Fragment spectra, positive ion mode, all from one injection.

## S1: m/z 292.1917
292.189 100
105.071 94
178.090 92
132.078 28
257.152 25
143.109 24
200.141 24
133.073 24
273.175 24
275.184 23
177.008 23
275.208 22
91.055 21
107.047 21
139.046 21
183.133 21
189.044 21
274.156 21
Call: Fragment formulas: 257.152 C17H21O2+, 105.071 C8H9+. Best ion formula, uncertain: C17H26NO3+. Some main peaks are unassigned, so the spectrum may be mixed. Retention time: 3.7 min.

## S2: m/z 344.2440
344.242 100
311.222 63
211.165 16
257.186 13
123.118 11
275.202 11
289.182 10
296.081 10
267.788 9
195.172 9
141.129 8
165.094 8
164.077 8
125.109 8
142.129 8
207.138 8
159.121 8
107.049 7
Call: Best ion formula, uncertain: C18H34NO5+. A better scan would help confirm this. Retention time: 3.8 min.

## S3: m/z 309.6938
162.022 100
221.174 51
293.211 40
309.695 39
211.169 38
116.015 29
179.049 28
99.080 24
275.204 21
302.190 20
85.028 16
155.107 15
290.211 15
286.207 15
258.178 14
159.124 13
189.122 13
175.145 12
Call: No formula scored well. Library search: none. Retention time: 3.8 min.

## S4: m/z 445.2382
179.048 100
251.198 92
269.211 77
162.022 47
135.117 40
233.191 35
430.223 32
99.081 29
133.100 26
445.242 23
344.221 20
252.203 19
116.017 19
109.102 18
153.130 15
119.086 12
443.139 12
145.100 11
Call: Likely formula C21H36N2O6S ([M+H]+, ion C21H37N2O6S+). A better scan would help confirm this. Estimated probability 0.73. Retention time: 4.0 min.

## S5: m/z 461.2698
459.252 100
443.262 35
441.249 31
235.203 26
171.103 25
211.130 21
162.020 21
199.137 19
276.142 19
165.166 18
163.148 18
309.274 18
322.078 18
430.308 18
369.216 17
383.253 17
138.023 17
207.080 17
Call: Losses from the precursor: H2O to 443.262. By mass alone: 165.166 C12H21+. No formula scored well. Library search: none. Retention time: 4.2 min.

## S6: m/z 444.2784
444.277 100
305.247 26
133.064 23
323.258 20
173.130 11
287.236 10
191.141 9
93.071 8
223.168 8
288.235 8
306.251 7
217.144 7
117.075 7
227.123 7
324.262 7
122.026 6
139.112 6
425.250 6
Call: By mass alone: 93.071 C7H9+. No formula scored well. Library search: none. Retention time: 4.5 min.

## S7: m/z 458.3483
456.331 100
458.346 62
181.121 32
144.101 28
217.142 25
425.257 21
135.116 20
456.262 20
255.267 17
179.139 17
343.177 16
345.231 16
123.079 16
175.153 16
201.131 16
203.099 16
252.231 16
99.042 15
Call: Losses from the precursor: C8H13NO5 to 255.267. Formula candidates: C25H48NO6+ 0.45. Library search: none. Retention time: 4.5 min.

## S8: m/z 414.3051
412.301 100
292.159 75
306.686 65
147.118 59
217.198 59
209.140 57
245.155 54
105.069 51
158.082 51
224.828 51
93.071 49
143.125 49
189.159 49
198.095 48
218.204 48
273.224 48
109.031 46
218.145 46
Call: Composition C26H40NO3+; not identified further. May be an in-source fragment. Retention time: 4.8 min.

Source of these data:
Species: Homo sapiens
MS platform: maXis
Study design: Healthy volunteers wore silver-threaded (X-Static) and non-silver T-shirts in alternating phases over about 11 weeks. Skin swabs from armpits, chest and back, plus shirt swabs, were profiled by LC-MS/MS to see how silver clothing changes skin chemistry and microbiome.
Sample: material: skin swab, armpit; time: Week 11; clinical group: healthy; method: reverse phase C18, positive ESI, Maxis Impact II
Project: Lululemon clothes study
Tags: clothes, beauty
Accession: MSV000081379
